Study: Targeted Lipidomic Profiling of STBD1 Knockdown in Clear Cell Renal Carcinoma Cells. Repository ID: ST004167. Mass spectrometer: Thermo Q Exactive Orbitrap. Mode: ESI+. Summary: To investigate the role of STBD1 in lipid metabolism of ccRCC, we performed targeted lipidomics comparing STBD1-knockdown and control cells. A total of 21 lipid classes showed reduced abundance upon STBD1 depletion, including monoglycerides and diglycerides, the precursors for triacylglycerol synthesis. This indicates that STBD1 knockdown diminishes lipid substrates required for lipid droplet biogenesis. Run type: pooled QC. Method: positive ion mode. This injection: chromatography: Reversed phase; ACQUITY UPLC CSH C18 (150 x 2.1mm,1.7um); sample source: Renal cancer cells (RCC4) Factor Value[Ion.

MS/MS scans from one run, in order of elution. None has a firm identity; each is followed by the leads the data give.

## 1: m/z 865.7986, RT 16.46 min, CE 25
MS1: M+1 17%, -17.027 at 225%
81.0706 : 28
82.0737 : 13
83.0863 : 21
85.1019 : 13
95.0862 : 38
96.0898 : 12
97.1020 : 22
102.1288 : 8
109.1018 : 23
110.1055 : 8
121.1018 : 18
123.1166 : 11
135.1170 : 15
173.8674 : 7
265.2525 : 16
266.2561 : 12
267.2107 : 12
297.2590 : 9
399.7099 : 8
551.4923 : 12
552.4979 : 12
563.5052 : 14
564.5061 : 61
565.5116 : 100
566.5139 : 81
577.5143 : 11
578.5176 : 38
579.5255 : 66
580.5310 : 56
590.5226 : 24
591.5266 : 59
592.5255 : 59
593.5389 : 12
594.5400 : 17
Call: Ion formula C53H105N2O6+; adduct and structure open. Another ion of the same compound would help confirm this. (p = 0.98).
Peaks: 81.0706 C6H9+ | 83.0863 C6H11+ | 85.1019 C6H13+ | 95.0862 C7H11+ | 97.1020 C7H13+ | 102.1288 C6H16N+ | 109.1018 C8H13+ | 121.1018 C9H13+ | 123.1166 C9H15+ | 135.1170 C10H15+ | 297.2590 C22H33+ | 563.5052 C36H67O4+ | 578.5176 C36H68NO4+ | 580.5310 C36H70NO4+ | 591.5266 C37H69NO4+•

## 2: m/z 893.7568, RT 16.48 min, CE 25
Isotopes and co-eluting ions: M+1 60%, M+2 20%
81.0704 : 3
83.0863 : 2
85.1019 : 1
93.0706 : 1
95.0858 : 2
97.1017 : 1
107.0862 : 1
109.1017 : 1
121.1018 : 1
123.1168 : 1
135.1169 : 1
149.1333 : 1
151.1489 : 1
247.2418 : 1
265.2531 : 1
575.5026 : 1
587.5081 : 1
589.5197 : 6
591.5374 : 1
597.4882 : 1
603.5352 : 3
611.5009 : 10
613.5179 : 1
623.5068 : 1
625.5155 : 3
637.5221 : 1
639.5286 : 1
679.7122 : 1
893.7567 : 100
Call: Ion formula C56H102NaO6+; adduct and structure open. Class: Glycerolipids. (p = 0.97).
Peaks: 81.0704 C6H9+ | 83.0863 C6H11+ | 85.1019 C6H13+ | 93.0706 C7H9+ | 95.0858 C7H11+ | 97.1017 C7H13+ | 107.0862 C8H11+ | 109.1017 C8H13+ | 121.1018 C9H13+ | 123.1168 C9H15+ | 135.1169 C10H15+ | 149.1333 C11H17+ | 151.1489 C11H19+ | 265.2531 C18H33O+ | 575.5026 C35H68NaO4+ | 591.5374 C38H71O4+ | 597.4882 C37H66NaO4+ | 603.5352 C37H72NaO4+ | 613.5179 C38H70NaO4+ | 893.7567 C56H102NaO6+ (precursor)

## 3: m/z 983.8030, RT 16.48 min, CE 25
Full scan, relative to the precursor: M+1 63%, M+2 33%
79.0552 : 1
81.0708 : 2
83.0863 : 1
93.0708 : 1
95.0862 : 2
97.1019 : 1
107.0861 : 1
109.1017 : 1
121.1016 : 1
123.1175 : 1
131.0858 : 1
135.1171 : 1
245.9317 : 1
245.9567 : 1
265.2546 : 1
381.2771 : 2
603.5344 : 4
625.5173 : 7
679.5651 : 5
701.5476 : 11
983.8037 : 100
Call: Ion formula C63H108NaO6+; adduct and structure open. (p = 0.98).
Peaks: 79.0552 C6H7+ | 81.0708 C6H9+ | 83.0863 C6H11+ | 93.0708 C7H9+ | 95.0862 C7H11+ | 97.1019 C7H13+ | 107.0861 C8H11+ | 109.1017 C8H13+ | 121.1016 C9H13+ | 123.1175 C9H15+ | 131.0858 C10H11+ | 135.1171 C10H15+ | 265.2546 C18H33O+ | 381.2771 C24H38NaO2+ | 603.5344 C37H72NaO4+ | 625.5173 C39H70NaO4+ | 679.5651 C43H76NaO4+ | 983.8037 C63H108NaO6+ (precursor)

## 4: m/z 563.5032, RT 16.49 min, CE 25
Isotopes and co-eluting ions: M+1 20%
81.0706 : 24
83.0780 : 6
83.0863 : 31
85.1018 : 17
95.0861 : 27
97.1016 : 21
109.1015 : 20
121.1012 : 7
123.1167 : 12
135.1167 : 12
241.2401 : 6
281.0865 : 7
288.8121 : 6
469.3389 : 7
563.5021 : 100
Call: Ranked ion formulas (unconfirmed): C36H67O4+ (56% of fragment height). Under C36H67O4+: peaks explained: 135.1167 C10H15+, 123.1167 C9H15+, 121.1012 C9H13+, 109.1015 C8H13+, 97.1016 C7H13+, 95.0861 C7H11+, 85.1018 C6H13+, 83.0863 C6H11+, 81.0706 C6H9+. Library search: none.

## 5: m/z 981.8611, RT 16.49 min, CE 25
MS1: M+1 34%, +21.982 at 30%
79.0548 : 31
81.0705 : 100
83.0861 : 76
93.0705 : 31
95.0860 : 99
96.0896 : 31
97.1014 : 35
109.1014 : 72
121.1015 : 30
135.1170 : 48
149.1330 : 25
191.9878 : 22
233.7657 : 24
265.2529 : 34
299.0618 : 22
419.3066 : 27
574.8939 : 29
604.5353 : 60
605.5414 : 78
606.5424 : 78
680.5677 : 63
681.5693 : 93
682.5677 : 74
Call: Tentative composition C62H113N2O6+. Another ion of the same compound would help confirm this. (p = 0.63).
Peaks: 79.0548 C6H7+ | 81.0705 C6H9+ | 83.0861 C6H11+ | 93.0705 C7H9+ | 95.0860 C7H11+ | 97.1014 C7H13+ | 109.1014 C8H13+ | 121.1015 C9H13+ | 135.1170 C10H15+ | 149.1330 C11H17+ | 265.2529 C18H33O+ | 419.3066 C28H39N2O+ | 604.5353 C41H68N2O+• | 605.5414 C41H69N2O+ | 682.5677 C43H74N2O4+•

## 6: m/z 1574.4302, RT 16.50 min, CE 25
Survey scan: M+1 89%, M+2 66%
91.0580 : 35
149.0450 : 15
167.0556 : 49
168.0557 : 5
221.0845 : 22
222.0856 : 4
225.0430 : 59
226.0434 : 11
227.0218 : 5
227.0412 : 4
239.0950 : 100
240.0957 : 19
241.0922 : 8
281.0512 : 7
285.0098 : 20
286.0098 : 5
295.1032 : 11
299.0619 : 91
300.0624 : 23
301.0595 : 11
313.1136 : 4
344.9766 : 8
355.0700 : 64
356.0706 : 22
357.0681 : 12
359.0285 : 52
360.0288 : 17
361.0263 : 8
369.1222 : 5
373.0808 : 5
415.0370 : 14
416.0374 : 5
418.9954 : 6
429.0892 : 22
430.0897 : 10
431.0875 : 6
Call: Likely siloxane background ion. (p = 0.95)

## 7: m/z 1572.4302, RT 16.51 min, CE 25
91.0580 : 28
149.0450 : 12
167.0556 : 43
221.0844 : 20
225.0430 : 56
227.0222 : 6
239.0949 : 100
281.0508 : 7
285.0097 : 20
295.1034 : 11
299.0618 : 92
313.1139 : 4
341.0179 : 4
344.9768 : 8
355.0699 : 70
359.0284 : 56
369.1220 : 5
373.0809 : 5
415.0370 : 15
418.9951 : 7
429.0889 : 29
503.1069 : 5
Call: Likely siloxane background ion. (p = 0.95)

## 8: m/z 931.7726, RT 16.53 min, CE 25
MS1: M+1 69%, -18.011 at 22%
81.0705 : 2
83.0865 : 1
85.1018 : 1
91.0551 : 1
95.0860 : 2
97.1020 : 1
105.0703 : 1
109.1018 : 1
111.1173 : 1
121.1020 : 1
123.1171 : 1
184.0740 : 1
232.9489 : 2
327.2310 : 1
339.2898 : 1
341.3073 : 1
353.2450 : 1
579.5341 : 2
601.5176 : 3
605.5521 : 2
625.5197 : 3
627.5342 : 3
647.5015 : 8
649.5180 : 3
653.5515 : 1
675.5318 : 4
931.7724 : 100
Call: Ion formula C59H104NaO6+; adduct and structure open. (p = 0.93).
Peaks: 81.0705 C6H9+ | 83.0865 C6H11+ | 85.1018 C6H13+ | 91.0551 C7H7+ | 95.0860 C7H11+ | 97.1020 C7H13+ | 105.0703 C8H9+ | 109.1018 C8H13+ | 111.1173 C8H15+ | 121.1020 C9H13+ | 123.1171 C9H15+ | 327.2310 C20H32NaO2+ | 339.2898 C21H39O3+ | 341.3073 C21H41O3+ | 579.5341 C35H72NaO4+ | 601.5176 C37H70NaO4+ | 625.5197 C39H70NaO4+ | 627.5342 C39H72NaO4+ | 649.5180 C41H70NaO4+ | 931.7724 C59H104NaO6+ (precursor)

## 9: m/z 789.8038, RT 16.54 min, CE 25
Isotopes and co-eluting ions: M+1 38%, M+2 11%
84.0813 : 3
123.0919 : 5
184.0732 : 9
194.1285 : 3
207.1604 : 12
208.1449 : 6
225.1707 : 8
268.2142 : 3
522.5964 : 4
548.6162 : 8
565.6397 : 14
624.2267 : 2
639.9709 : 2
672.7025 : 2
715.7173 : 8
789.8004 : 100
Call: Small ions: 123.0919 C7H11N2+, 84.0813 C5H10N+. No formula scored well. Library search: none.

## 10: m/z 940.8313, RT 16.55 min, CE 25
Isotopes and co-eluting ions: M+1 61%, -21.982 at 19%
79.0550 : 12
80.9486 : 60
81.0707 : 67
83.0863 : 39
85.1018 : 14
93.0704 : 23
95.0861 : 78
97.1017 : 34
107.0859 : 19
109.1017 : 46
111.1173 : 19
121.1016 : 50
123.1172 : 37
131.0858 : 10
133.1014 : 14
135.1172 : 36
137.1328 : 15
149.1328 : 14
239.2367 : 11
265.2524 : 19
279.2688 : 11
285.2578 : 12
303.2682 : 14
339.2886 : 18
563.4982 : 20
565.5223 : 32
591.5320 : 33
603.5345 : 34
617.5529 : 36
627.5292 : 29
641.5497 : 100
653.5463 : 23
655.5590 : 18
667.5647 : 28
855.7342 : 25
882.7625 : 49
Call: Tentative composition C60H110NO6+. Class: Glycerolipids. (p = 0.89).
Peaks: 79.0550 C6H7+ | 81.0707 C6H9+ | 83.0863 C6H11+ | 85.1018 C6H13+ | 93.0704 C7H9+ | 95.0861 C7H11+ | 97.1017 C7H13+ | 107.0859 C8H11+ | 109.1017 C8H13+ | 111.1173 C8H15+ | 121.1016 C9H13+ | 123.1172 C9H15+ | 131.0858 C10H11+ | 133.1014 C10H13+ | 135.1172 C10H15+ | 137.1328 C10H17+ | 149.1328 C11H17+ | 279.2688 C19H35O+ | 565.5223 C36H69O4+ | 617.5529 C40H73O4+ | 855.7342 C54H97NO6+•

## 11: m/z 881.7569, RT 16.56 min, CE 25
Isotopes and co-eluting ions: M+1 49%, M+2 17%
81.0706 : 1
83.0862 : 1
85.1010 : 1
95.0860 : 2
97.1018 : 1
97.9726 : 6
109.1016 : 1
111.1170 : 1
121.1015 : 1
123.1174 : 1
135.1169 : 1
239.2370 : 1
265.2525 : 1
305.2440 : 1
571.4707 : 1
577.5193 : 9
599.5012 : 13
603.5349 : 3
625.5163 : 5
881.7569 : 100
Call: Ion formula C55H102NaO6+; adduct and structure open.

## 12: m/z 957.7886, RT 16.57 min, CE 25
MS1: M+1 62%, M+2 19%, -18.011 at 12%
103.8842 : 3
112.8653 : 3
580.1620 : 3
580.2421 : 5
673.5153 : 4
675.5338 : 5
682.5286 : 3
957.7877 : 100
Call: Tentative composition C61H106NaO6+. This scan alone may not settle the call.

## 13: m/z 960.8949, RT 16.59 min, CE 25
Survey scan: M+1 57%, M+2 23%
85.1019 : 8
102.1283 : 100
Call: Tentative composition C61H118NO6+. (p = 0.59).
Peaks: 85.1019 C6H13+

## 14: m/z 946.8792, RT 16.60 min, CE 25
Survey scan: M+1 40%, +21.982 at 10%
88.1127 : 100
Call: Tentative composition C60H116NO6+. This scan alone may not settle the call. (p = 0.70)

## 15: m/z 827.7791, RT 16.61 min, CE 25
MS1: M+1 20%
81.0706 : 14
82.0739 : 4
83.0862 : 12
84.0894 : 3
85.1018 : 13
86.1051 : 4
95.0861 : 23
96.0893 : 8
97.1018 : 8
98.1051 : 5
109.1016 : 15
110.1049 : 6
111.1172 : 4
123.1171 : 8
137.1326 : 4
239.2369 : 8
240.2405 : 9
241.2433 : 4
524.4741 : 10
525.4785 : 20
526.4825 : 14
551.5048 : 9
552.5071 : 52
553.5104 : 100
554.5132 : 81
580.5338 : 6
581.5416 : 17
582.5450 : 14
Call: Small ions: 123.1171 C9H15+, 109.1016 C8H13+, 97.1018 C7H13+, 95.0861 C7H11+, 85.1018 C6H13+, 83.0862 C6H11+, 81.0706 C6H9+. No formula scored well. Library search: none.

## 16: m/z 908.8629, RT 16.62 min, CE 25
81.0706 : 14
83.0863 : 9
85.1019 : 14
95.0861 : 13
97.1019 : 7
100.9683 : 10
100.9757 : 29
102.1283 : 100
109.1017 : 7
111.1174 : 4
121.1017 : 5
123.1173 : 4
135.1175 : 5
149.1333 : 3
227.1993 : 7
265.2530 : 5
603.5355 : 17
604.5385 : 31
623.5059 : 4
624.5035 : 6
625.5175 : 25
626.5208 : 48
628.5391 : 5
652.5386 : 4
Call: Tentative composition C57H114NO6+. The spectrum may be mixed.
